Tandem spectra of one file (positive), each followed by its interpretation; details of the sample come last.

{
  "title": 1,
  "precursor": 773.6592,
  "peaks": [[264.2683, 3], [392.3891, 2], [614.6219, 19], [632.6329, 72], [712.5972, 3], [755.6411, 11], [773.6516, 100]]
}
Tentatively the lipid PE-Cer 42:1;O2 (C44H89N2O6P, [M+H]+). It comes off at 8.3 min.
Peak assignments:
  m/z 264.2683 C18H34N+
  m/z 614.6219 C42H80NO+
  m/z 632.6329 C42H82NO2+
  m/z 755.6411 C44H88N2O5P+
  m/z 773.6516 C44H90N2O6P+ (precursor)

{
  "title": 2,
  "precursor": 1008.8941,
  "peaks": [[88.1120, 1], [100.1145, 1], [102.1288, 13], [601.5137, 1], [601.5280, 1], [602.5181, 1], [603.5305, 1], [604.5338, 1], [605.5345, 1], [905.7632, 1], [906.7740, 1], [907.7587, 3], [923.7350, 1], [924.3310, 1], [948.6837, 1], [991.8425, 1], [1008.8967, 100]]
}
Fragments with one fitting formula: 102.1288 C6H16N+, 88.1120 C5H14N+. It comes off at 10.4 min.

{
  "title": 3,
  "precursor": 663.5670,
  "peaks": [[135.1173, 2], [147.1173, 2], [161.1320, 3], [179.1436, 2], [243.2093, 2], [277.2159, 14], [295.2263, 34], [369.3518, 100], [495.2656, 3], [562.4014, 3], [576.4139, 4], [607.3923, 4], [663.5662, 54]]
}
Likely formula C45H74O3 ([M+H]+, ion C45H75O3+). Class: Steroids and steroid derivatives. It comes off at 9.4 min.
Structure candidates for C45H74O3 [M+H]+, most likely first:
  CCCCCc1oc(CCCCCCC(=O)OC2CCC3(C)C(=CCC4C3CCC3(C)C(C(C)CCCC(C)C)CCC43)C2)c(C)c1C: 14%
  other: 86%
Peak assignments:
  m/z 277.2159 C18H29O2+
  m/z 295.2263 C18H31O3+
  m/z 369.3518 C27H45+
  m/z 663.5662 C45H75O3+ (precursor)

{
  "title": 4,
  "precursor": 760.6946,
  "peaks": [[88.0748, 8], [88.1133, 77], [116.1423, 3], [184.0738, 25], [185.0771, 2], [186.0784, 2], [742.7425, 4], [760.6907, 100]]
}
Fragments with one fitting formula: 88.1133 C5H14N+, 88.0748 C4H10NO+. It comes off at 10.6 min.

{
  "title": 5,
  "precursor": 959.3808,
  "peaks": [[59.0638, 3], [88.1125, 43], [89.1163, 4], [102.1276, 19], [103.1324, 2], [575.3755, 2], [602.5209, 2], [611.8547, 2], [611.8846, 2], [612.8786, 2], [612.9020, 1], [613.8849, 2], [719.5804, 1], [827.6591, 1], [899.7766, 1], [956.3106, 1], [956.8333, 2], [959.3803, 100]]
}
Fragments with one fitting formula: 102.1276 C6H16N+, 88.1125 C5H14N+. It comes off at 10.5 min.

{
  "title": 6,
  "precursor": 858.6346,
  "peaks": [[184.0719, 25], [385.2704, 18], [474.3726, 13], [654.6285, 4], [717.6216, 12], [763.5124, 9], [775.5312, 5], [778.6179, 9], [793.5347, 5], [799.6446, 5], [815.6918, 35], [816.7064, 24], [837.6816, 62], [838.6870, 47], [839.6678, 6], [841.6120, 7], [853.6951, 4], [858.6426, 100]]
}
Composition C51H89NO7P+; not identified further. A better scan would help confirm this. It comes off at 8.2 min.

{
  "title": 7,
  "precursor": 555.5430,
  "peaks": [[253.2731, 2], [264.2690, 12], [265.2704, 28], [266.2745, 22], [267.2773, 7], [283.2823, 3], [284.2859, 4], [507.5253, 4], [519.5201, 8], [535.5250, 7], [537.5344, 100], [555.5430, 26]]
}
Precursor loses H2O to 537.5344. Candidate ion formulas, none certain: C34H71N2O3+ (50% of fragment height). Top candidate: [M+H]+ of C34H70N2O3. If C34H71N2O3+: fragments: 537.5344 C34H69N2O2+, 264.2690 C18H34N+. It comes off at 7.1 min.

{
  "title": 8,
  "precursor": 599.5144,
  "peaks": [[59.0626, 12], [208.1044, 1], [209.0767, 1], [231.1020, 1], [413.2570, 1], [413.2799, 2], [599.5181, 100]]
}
Ion formula probably C38H67N2O3+. Another ion of the same compound would help confirm this. It comes off at 7.9 min.

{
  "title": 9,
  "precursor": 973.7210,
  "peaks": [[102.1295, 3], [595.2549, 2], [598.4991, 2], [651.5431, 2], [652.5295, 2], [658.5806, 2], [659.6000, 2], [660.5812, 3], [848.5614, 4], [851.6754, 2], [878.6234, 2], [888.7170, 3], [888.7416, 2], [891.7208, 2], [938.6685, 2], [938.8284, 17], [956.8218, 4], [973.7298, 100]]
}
Composition C63H98NaO6+; not identified further. Another ion of the same compound would help confirm this. It comes off at 9.9 min.

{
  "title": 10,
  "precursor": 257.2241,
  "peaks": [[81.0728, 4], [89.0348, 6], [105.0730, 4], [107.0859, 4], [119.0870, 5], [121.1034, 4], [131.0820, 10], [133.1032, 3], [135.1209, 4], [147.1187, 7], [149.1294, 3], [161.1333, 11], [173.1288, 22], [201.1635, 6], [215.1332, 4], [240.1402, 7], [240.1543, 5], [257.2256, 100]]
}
Fragments with one fitting formula: 107.0859 C8H11+. Candidate ion formulas, none certain: C14H29N2O2+ (45% of fragment height). It comes off at 10.7 min.

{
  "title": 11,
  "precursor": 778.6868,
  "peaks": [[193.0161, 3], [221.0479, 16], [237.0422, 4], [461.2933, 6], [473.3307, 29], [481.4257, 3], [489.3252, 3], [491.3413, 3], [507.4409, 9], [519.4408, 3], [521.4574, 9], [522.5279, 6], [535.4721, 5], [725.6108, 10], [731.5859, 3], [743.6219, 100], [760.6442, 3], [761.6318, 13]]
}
Composition C48H92NO6+; not identified further. It comes off at 9.7 min.

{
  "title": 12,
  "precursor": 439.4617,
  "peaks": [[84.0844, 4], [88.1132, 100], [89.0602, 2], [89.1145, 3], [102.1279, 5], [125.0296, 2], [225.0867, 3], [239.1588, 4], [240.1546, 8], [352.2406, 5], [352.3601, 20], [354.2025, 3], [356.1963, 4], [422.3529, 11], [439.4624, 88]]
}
Fragments with one fitting formula: 102.1279 C6H16N+, 88.1132 C5H14N+. Candidate ion formulas, none certain: C28H59N2O+ (38% of fragment height). It comes off at 8.4 min.

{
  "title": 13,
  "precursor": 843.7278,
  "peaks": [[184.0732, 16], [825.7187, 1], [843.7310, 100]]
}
Likely the lipid SM 44:1;O2 (C49H99N2O6P, [M+H]+). It comes off at 8.6 min.
Peak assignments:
  m/z 184.0732 C5H15NO4P+
  m/z 825.7187 C49H98N2O5P+
  m/z 843.7310 C49H100N2O6P+ (precursor)

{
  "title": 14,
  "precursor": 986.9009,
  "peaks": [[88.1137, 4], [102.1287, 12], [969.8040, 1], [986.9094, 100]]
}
Ion formula probably C63H118NO6+. The selected precursor is its M+2 isotope peak. It comes off at 10.7 min.

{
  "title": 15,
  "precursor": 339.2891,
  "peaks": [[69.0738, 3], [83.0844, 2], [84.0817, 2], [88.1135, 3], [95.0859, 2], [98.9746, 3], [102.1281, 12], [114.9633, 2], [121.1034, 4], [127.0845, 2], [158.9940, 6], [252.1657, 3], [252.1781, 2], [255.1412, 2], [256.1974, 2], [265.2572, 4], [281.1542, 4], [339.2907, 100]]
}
Fragments with one fitting formula: 102.1281 C6H16N+, 95.0859 C7H11+, 84.0817 C5H10N+, 83.0844 C6H11+. It comes off at 8.1 min.

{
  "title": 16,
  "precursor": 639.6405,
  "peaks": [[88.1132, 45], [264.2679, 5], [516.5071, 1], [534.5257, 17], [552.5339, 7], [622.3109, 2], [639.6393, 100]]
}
Fragments with one fitting formula: 88.1132 C5H14N+. Candidate ion formulas, none certain: C40H83N2O3+ (59% of fragment height). It comes off at 7.1 min.

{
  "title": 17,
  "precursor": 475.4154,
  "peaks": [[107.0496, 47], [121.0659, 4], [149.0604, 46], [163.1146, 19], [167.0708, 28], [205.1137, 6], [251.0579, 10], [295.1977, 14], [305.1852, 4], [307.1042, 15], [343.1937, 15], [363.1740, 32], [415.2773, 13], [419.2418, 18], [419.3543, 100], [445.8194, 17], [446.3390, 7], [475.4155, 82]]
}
Likely formula C31H54O3 ([M+H]+, ion C31H55O3+). Class: Fatty Acyls. A better scan would help confirm this. It comes off at 8.2 min.
Structure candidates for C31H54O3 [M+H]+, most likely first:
  octadecyl 3-(3-tert-butyl-4-hydroxyphenyl)propanoate, CCCCCCCCCCCCCCCCCCOC(=O)CCc1ccc(O)c(C(C)(C)C)c1: 41%
  tetradecyl 3-(3,5-ditert-butyl-4-hydroxyphenyl)propanoate, CCCCCCCCCCCCCCOC(=O)CCc1cc(C(C)(C)C)c(O)c(C(C)(C)C)c1: 9%
  octadecyl 3-(3-butan-2-yl-4-hydroxyphenyl)propanoate, CCCCCCCCCCCCCCCCCCOC(=O)CCc1ccc(O)c(C(C)CC)c1: 6%
  octadecyl 3-(2-tert-butyl-4-hydroxyphenyl)propanoate, CCCCCCCCCCCCCCCCCCOC(=O)CCc1ccc(O)cc1C(C)(C)C: 5%
  CC(C)CCCCCCCCCCCOC(=O)CCc1cc(C(C)(C)C)c(O)c(C(C)(C)C)c1: 3%
  other: 36%
Peak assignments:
  m/z 107.0496 C7H7O+
  m/z 149.0604 C9H9O2+
  m/z 167.0708 C9H11O3+
  m/z 419.3543 C27H47O3+
  m/z 475.4155 C31H55O3+ (precursor)

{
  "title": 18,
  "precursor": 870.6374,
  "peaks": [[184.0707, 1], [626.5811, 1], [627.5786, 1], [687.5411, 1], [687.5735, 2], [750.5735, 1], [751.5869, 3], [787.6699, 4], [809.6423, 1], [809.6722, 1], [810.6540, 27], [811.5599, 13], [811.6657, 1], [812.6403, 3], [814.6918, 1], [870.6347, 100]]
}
Likely formula C50H90NO7P ([M+Na]+, ion C50H90NNaO7P+). Class: Glycerophospholipids. It comes off at 7.6 min.
Peak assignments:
  m/z 811.5599 C47H81NaO7P+
  m/z 870.6347 C50H90NNaO7P+ (precursor)

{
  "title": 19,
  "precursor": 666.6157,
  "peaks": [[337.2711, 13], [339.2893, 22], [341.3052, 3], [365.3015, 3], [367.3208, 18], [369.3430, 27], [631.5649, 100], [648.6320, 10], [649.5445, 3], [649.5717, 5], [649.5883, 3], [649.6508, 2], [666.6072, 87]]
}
Candidate ion formulas, none certain: C40H80N3O4+ (69% of fragment height). It comes off at 8.5 min.

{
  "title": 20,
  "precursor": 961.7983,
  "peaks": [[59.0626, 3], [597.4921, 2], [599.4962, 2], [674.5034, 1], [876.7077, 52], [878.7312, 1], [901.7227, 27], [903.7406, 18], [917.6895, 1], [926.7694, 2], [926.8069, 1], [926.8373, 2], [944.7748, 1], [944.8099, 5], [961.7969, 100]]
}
Ion formula probably C61H105N2O6+. Another ion of the same compound would help confirm this. It comes off at 10.0 min.
Peak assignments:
  m/z 876.7077 C56H94NO6+
  m/z 901.7227 C59H97O6+
  m/z 903.7406 C59H99O6+
  m/z 961.7969 C61H105N2O6+ (precursor)

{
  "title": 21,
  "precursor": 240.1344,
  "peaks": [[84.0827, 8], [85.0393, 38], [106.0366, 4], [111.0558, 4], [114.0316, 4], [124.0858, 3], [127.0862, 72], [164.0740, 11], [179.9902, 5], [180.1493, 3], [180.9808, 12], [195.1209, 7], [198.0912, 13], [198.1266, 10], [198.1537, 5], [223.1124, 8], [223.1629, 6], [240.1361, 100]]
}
Ion formula probably C11H18N3O3+. It comes off at 9.8 min.
Peak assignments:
  m/z 85.0393 C3H5N2O+
  m/z 111.0558 C5H7N2O+
  m/z 124.0858 C6H10N3+
  m/z 127.0862 C6H11N2O+
  m/z 240.1361 C11H18N3O3+ (precursor)

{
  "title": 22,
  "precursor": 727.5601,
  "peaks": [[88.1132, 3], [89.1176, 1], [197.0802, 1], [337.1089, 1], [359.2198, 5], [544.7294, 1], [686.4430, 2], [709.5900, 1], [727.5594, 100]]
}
Ion formula probably C47H76NaO4+. Another ion of the same compound would help confirm this. It comes off at 8.8 min.

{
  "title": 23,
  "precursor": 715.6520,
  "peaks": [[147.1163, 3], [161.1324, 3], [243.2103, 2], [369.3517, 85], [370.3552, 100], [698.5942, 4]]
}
Candidate ion formulas, none certain: C42H87N2O6+ (95% of fragment height). It comes off at 10.5 min.

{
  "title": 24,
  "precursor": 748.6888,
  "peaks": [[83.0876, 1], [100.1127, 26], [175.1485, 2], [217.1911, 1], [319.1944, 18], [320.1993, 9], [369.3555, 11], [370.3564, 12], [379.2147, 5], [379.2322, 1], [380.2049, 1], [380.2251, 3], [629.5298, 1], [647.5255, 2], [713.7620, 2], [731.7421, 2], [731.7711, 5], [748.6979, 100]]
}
Ion formula probably C51H90NO2+. It comes off at 10.7 min.

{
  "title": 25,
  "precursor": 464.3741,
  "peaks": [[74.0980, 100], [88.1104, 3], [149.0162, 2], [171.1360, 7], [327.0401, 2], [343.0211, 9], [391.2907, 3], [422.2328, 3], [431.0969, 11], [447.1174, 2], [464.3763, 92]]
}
Ion formula probably C28H50NO4+. A better scan would help confirm this. It comes off at 7.5 min.

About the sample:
Organism or sample type: Homo sapiens
Study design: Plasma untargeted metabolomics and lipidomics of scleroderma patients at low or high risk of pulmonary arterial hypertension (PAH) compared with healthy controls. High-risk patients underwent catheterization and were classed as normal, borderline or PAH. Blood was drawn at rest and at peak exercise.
Treatment: peak exercise
Material: plasma
Method: reversed-phase LC-MS, positive mode, QTOF
Clinical group: healthy control
Dataset: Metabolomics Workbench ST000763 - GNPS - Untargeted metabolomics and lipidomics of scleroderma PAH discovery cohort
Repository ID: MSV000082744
